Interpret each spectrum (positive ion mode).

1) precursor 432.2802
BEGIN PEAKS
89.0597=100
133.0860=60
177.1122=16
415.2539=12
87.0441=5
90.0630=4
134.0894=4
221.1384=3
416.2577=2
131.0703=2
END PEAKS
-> Likely Nonaethylene glycol, OCCOCCOCCOCCOCCOCCOCCOCCOCCO (C18H38O10, [M+NH4]+). Class: Organooxygen compounds. Retention 111 s.
Peak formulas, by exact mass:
415.2539 C18H39O10+ loss of NH3
177.1122 C8H17O4+ (*CCOCCOCCOCCO)
89.0597 C4H9O2+ (*CCOCCO)
87.0441 C4H7O2+
Chance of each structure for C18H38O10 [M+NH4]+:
0.88 Nonaethylene glycol, OCCOCCOCCOCCOCCOCCOCCOCCOCCO
0.12 not listed

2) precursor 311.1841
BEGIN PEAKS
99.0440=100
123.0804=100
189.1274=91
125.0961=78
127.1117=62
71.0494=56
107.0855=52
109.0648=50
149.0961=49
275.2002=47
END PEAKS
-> Ion formula probably C17H27O5+. Retention 112 s.
Peak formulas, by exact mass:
189.1274 C13H17O+
149.0961 C10H13O+
127.1117 C8H15O+
109.0648 C7H9O+
107.0855 C8H11+
99.0440 C5H7O2+
71.0494 C4H7O+

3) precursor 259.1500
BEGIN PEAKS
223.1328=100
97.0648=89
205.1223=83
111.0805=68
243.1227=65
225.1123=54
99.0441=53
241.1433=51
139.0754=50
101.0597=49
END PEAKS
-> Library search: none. No confident formula. Retention 113 s.

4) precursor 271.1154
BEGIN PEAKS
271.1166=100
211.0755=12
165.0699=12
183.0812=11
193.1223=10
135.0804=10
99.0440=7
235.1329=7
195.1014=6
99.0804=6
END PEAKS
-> Ion formula probably C13H19O6+. This scan alone may not settle the call. Retention 114 s.
Peak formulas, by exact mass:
271.1166 C13H19O6+ (precursor)
195.1014 C11H15O3+ loss of C2H4O3
193.1223 C12H17O2+ loss of CH2O4
99.0804 C6H11O+
99.0440 C5H7O2+

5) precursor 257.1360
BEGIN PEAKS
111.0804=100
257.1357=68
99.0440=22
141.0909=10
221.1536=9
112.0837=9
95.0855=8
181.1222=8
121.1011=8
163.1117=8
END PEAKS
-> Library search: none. Tentative formulas, best first: C11H22NaO5+ (score 0.22, explains 86%). By mass alone: 95.0855 C7H11+. Retention 116 s.

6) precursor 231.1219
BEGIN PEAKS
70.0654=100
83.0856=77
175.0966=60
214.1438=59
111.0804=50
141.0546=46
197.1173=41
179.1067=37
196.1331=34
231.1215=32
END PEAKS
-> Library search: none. No confident formula. By mass alone: 83.0856 C6H11+, 70.0654 C4H8N+. Retention 110 s.

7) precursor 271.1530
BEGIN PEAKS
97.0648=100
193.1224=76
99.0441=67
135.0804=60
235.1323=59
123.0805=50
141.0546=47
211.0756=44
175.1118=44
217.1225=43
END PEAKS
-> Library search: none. No confident formula. Neutral losses: 2 H2O to 235.1323, 3 H2O to 217.1225. Retention 121 s.

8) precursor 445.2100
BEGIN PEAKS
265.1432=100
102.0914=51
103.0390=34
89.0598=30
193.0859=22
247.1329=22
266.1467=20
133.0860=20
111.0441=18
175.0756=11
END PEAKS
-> [M+H]+ of C21H32O10; a weak lead is dihydrophaseic acid 4-O-glucoside, CC(C=CC1(O)C2(C)COC1(C)CC(OC1OC(CO)C(O)C(O)C1O)C2)=CC(=O)O or something close to it. Retention 110 s.
Peak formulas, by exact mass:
265.1432 C15H21O4+
247.1329 C15H19O3+
193.0859 C11H13O3+
175.0756 C11H11O2+
111.0441 C6H7O2+
103.0390 C4H7O3+
89.0598 C4H9O2+
Chance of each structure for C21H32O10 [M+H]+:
0.26 dihydrophaseic acid 4-O-glucoside, CC(C=CC1(O)C2(C)COC1(C)CC(OC1OC(CO)C(O)C(O)C1O)C2)=CC(=O)O
0.74 not listed

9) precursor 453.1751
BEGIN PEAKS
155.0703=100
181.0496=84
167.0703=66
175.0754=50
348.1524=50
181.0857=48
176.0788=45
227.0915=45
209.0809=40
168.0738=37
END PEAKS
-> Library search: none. No confident formula. Retention 122 s.

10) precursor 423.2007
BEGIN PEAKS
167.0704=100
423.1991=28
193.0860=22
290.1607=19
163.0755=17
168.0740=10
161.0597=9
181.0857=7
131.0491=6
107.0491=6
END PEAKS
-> [M+H]+ of C22H30O8; best candidate, uncertain: 5,5'-Dimethoxysecoisolariciresinol, COc1cc(CC(CO)C(CO)Cc2cc(OC)c(O)c(OC)c2)cc(OC)c1O. Class: Dibenzylbutane lignans. Retention 118 s.
Peak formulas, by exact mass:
423.1991 C22H31O8+ (precursor)
193.0860 C11H13O3+
181.0857 C10H13O3+
167.0704 C9H11O3+
163.0755 C10H11O2+
161.0597 C10H9O2+
131.0491 C9H7O+
107.0491 C7H7O+
Chance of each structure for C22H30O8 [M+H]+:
0.53 5,5'-Dimethoxysecoisolariciresinol, COc1cc(CC(CO)C(CO)Cc2cc(OC)c(O)c(OC)c2)cc(OC)c1O
0.04 COc1cc(CC(O)C(O)CC(O)CCc2cc(OC)c(O)c(OC)c2)ccc1O
0.43 not listed

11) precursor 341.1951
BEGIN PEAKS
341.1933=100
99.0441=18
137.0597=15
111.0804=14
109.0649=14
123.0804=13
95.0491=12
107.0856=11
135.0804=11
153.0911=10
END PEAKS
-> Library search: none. No confident formula. By mass alone: 107.0856 C8H11+. Retention 120 s.

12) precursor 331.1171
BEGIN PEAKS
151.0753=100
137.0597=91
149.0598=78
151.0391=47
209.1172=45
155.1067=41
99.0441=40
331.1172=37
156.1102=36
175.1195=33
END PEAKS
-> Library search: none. No confident formula. Retention 123 s.

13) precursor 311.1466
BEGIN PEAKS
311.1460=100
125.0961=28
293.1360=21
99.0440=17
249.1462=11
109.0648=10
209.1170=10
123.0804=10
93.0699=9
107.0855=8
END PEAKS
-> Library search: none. No confident formula. Neutral losses: H2O to 293.1360. By mass alone: 107.0855 C8H11+, 93.0699 C7H9+. Retention 115 s.

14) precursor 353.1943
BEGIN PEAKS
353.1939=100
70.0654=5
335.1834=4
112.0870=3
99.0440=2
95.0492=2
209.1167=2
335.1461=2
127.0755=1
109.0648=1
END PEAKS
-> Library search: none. No confident formula. Neutral losses: H2O to 335.1834. By mass alone: 70.0654 C4H8N+. Retention 112 s.

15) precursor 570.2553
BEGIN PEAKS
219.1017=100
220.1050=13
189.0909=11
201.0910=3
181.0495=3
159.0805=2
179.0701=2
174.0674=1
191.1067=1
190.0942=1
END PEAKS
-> [M+NH4]+ of C27H36O12; a weak lead is 5'-Methoxyisolariciresinol 3alpha-O-beta-glucopyranoside, COc1cc2c(cc1O)C(c1cc(OC)c(O)c(OC)c1)C(COC1OC(CO)C(O)C(O)C1O)C(CO)C2 or something close to it. Class: Lignan glycosides. Retention 117 s.
Peak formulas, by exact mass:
219.1017 C13H15O3+
189.0909 C12H13O2+
Chance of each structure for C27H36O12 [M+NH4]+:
0.18 5'-Methoxyisolariciresinol 3alpha-O-beta-glucopyranoside, COc1cc2c(cc1O)C(c1cc(OC)c(O)c(OC)c1)C(COC1OC(CO)C(O)C(O)C1O)C(CO)C2
0.13 Lyoniside, COc1cc(C2c3c(cc(OC)c(O)c3OC)CC(CO)C2COC2OCC(O)C(O)C2O)cc(OC)c1O
0.69 not listed

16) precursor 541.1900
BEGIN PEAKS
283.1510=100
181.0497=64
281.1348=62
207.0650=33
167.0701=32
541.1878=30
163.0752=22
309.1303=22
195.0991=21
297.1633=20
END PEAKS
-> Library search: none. No confident formula. Retention 113 s.

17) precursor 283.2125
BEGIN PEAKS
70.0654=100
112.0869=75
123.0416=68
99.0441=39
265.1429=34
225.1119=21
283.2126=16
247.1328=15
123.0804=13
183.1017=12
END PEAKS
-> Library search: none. No confident formula. By mass alone: 70.0654 C4H8N+. Retention 124 s.

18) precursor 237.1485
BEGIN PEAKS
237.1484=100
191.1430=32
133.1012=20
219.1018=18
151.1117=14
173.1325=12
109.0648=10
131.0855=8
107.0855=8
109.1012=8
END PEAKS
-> Ion C14H21O3+, likely [M+H]+ of C14H20O3; structure open. Retention 120 s.
Peak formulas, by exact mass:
237.1484 C14H21O3+ (precursor)
191.1430 C13H19O+ loss of CH2O2
173.1325 C13H17+ loss of CH2O2 + H2O
151.1117 C10H15O+ loss of C4H6O2
131.0855 C10H11+
109.1012 C8H13+
109.0648 C7H9O+
107.0855 C8H11+

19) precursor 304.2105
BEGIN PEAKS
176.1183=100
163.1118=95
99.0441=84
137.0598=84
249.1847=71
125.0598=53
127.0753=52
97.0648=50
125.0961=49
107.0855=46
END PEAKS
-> Ion formula probably C15H30NO5+. Another ion of the same compound would help confirm this. Retention 122 s.
Peak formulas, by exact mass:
163.1118 C11H15O+
137.0598 C8H9O2+
127.0753 C7H11O2+
125.0598 C7H9O2+
107.0855 C8H11+
99.0441 C5H7O2+
97.0648 C6H9O+

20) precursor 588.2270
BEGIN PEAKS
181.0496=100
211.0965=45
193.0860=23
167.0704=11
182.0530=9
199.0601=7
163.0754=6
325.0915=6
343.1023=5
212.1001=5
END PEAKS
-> Ion C26H38NO14+, likely [M+NH4]+ of C26H34O14; structure open. Retention 116 s.
Peak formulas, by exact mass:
343.1023 C15H19O9+
325.0915 C15H17O8+
211.0965 C11H15O4+
199.0601 C9H11O5+
193.0860 C11H13O3+
181.0496 C9H9O4+
167.0704 C9H11O3+
163.0754 C10H11O2+

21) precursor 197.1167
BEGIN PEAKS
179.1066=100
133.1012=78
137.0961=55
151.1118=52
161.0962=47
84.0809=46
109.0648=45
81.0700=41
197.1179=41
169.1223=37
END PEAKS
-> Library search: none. No confident formula. Neutral losses: H2O to 179.1066, 2 H2O to 161.0962, CH2O2 to 151.1118, C2H4O2 to 137.0961. By mass alone: 81.0700 C6H9+. Retention 121 s.

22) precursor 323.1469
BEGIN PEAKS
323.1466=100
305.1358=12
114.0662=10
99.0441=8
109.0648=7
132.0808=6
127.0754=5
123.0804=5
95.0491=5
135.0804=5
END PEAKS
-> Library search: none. No confident formula. Neutral losses: H2O to 305.1358. By mass alone: 132.0808 C9H10N+. Retention 121 s.

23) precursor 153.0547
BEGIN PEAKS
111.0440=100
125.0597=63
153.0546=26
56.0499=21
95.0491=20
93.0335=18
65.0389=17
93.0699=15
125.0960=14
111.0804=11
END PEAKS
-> Ion C8H9O3+, likely [M+H]+ of C8H8O3; structure open. Retention 111 s.
Peak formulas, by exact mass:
153.0546 C8H9O3+ (precursor)
125.0597 C7H9O2+ loss of CO
111.0440 C6H7O2+ loss of C2H2O
95.0491 C6H7O+ loss of C2H2O2
93.0335 C6H5O+ loss of C2H4O2
65.0389 C5H5+ loss of C3H4O3
Chance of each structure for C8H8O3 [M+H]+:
0.12 Vanillin, COc1cc(C=O)ccc1O
0.88 not listed

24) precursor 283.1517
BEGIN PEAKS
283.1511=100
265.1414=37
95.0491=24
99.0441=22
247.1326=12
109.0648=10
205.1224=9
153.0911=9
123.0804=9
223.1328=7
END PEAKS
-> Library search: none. Tentative formulas, best first: C13H24NaO5+ (score 0.12, explains 86%). Neutral losses: H2O to 265.1414. Retention 116 s.

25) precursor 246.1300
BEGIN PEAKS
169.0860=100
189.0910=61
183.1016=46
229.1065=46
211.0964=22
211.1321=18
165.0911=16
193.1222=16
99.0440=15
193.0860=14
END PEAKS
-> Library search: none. No confident formula. Retention 115 s.

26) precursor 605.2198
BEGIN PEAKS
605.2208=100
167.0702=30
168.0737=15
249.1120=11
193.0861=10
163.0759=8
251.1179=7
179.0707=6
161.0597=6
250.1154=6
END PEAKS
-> [M+Na]+ of C28H38O13; a weak lead is Lyoniresinol 9'-glucoside, COc1cc(C2c3c(cc(OC)c(O)c3OC)CC(CO)C2COC2OC(CO)C(O)C(O)C2O)cc(OC)c1O or something close to it. Retention 117 s.
Peak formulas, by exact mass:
605.2208 C28H38NaO13+ (precursor)
249.1120 C14H17O4+
193.0861 C11H13O3+
179.0707 C10H11O3+
167.0702 C9H11O3+
163.0759 C10H11O2+
161.0597 C10H9O2+
Chance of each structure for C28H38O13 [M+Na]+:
0.24 Lyoniresinol 9'-glucoside, COc1cc(C2c3c(cc(OC)c(O)c3OC)CC(CO)C2COC2OC(CO)C(O)C(O)C2O)cc(OC)c1O
0.10 COc1cc(CC2COC(c3cc(OC)c(O)c(OC)c3)C2COC2OC(CO)C(O)C(O)C2O)cc(OC)c1O
0.04 Lyoniresinol 9-glucoside, COc1cc(C2c3c(cc(OC)c(O)c3OC)CC(COC3OC(CO)C(O)C(O)C3O)C2CO)cc(OC)c1O
0.62 not listed

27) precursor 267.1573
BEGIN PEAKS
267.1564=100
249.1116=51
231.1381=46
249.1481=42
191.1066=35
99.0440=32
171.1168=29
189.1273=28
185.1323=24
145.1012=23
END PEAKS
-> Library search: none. No confident formula. Neutral losses: H2O to 249.1481. By mass alone: 145.1012 C11H13+. Retention 119 s.

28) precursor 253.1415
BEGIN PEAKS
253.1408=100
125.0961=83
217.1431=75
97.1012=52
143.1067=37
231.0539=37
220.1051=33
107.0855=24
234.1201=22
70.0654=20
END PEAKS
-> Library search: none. No confident formula. By mass alone: 107.0855 C8H11+, 97.1012 C7H13+, 70.0654 C4H8N+. Retention 116 s.

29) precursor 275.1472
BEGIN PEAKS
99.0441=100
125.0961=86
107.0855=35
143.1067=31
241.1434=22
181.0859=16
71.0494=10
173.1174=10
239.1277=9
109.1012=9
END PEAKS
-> Ion C13H23O6+, likely [M+H]+ of C13H22O6; structure open. Retention 122 s.
Peak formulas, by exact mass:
239.1277 C13H19O4+ loss of 2 H2O
181.0859 C10H13O3+ loss of C3H10O3
173.1174 C9H17O3+
143.1067 C8H15O2+
109.1012 C8H13+
107.0855 C8H11+
99.0441 C5H7O2+
71.0494 C4H7O+

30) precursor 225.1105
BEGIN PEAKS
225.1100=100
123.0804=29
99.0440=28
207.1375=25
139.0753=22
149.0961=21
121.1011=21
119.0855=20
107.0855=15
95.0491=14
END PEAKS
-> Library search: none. No confident formula. By mass alone: 119.0855 C9H11+, 107.0855 C8H11+. Retention 113 s.

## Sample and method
Organism or sample type: Homo sapiens
Mass spectrometer: Q Exactive
Study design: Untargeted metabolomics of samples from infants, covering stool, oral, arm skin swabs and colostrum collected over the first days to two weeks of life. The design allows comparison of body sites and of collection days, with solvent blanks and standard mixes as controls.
Sample: material: oral cavity swab; time: day 2; method: C18 reverse phase, positive ESI, Q Exactive; extract: ethanol-water (9:1)
Tags: SEED, untargeted metabolomics, fecal
MassIVE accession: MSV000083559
